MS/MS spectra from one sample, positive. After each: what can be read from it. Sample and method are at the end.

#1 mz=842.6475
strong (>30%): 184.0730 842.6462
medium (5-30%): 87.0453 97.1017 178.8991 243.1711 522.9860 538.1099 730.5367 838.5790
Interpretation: Small ions: 97.1017 C7H13+. Eluted at 9.6 min.

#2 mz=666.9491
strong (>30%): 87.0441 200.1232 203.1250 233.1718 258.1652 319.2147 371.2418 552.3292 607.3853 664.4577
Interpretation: Small ions: 87.0441 C4H7O2+. Eluted at 9.7 min.

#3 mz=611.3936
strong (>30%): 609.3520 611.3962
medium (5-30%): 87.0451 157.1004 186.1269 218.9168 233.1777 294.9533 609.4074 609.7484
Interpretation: Small ions: 157.1004 C12H13+, 87.0451 C4H7O2+. Eluted at 11.6 min.

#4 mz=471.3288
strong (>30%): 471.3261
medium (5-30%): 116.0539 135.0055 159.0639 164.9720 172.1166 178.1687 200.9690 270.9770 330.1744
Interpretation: Unknown. Eluted at 12.6 min.

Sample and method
MS platform: maXis
Sample: run type: blank
Project: CF Strains Todd Hewitt Agar
